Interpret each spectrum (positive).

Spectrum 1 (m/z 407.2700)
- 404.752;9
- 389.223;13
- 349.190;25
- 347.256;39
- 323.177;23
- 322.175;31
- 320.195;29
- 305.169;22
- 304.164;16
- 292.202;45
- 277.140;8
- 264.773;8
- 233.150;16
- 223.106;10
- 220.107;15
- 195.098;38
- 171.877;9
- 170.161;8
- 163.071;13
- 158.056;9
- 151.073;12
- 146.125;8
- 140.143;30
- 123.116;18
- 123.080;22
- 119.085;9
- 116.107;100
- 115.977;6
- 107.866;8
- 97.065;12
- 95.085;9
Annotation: By mass alone: 140.143 C9H18N+, 123.116 C9H15+, 119.085 C9H11+, 97.065 C6H9O+, 95.085 C7H11+. No formula scored well. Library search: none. tR 5.6 min.

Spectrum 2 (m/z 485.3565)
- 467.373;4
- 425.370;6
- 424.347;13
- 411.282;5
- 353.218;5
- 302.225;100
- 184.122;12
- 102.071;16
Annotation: Composition C26H49N2O6+; not identified further. This scan alone may not settle the call. Much of the strong signal is not assigned to this ion. tR 5.5 min.

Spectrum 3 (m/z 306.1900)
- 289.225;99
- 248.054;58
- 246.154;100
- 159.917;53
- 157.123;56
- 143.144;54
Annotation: Composition C14H28NO6+; not identified further. Another ion of the same compound would help confirm this. tR 5.6 min.

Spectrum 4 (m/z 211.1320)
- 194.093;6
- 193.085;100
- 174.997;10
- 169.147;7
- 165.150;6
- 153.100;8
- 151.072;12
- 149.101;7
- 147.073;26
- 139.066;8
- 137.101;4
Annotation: Composition C12H19O3+; not identified further. This scan alone may not settle the call. Much of the strong signal is not assigned to this ion. tR 5.4 min.

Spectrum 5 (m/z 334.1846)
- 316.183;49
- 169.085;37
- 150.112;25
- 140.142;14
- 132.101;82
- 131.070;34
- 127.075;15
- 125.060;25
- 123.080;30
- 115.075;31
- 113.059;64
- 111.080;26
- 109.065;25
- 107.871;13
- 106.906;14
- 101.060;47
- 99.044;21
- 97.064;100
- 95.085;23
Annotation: Composition C15H28NO7+; not identified further. This scan alone may not settle the call. tR 5.4 min.
Fragment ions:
m/z 95.085 C7H11+
m/z 97.064 C6H9O+
m/z 99.044 C5H7O2+
m/z 101.060 C5H9O2+
m/z 109.065 C7H9O+
m/z 111.080 C7H11O+
m/z 113.059 C6H9O2+
m/z 115.075 C6H11O2+
m/z 123.080 C8H11O+
m/z 125.060 C7H9O2+
m/z 127.075 C7H11O2+
m/z 131.070 C6H11O3+
m/z 150.112 C6H16NO3+
m/z 169.085 C9H13O3+

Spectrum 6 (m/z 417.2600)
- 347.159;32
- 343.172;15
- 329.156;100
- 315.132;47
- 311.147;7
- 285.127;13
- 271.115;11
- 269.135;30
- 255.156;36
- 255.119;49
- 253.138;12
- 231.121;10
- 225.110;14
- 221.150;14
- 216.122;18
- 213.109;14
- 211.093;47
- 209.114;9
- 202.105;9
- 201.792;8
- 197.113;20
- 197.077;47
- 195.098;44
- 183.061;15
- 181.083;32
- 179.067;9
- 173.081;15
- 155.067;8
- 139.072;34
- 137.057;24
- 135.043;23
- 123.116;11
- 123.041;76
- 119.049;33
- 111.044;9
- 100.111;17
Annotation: By mass alone: 123.116 C9H15+, 111.044 C6H7O2+, 100.111 C6H14N+. No formula scored well. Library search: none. tR 5.4 min.

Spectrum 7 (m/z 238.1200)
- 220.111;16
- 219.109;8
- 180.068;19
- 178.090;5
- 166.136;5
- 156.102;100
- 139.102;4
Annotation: Losses from the precursor: H2O to 220.111. By mass alone: 156.102 C8H14NO2+. Formula candidates: C8H20N3O3S+, score 0.31; C9H21NO4P+, score 0.10. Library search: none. tR 5.4 min.

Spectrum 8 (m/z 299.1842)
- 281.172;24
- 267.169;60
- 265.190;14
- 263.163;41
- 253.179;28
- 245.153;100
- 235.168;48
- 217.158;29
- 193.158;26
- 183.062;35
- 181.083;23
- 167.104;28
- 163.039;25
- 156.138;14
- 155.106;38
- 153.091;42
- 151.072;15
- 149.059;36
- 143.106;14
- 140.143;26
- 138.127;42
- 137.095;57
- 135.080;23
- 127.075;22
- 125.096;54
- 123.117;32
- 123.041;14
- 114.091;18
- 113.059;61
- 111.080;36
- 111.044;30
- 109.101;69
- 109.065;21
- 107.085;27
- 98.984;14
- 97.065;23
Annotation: Best ion formula, uncertain: C16H27O5+. This scan alone may not settle the call. tR 5.5 min.
Fragment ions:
m/z 97.065 C6H9O+
m/z 107.085 C8H11+
m/z 109.065 C7H9O+
m/z 109.101 C8H13+
m/z 111.044 C6H7O2+
m/z 111.080 C7H11O+
m/z 113.059 C6H9O2+
m/z 123.117 C9H15+
m/z 125.096 C8H13O+
m/z 127.075 C7H11O2+
m/z 135.080 C9H11O+
m/z 137.095 C9H13O+
m/z 143.106 C8H15O2+
m/z 149.059 C9H9O2+
m/z 153.091 C9H13O2+
m/z 155.106 C9H15O2+
m/z 163.039 C9H7O3+
m/z 193.158 C13H21O+
m/z 217.158 C15H21O+
m/z 235.168 C15H23O2+
m/z 245.153 C16H21O2+
m/z 253.179 C15H25O3+
m/z 263.163 C16H23O3+

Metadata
Organism or sample type: Homo sapiens
Instrument: LTQ Orbitrap Velos
Sample: time: 24 h; material: primary human airway epithelial cells; treatment: icMERS-CoV infection; method: lipidomics LC-MS/MS positive mode, HSS T3 column, LTQ Orbitrap Velos
Dataset: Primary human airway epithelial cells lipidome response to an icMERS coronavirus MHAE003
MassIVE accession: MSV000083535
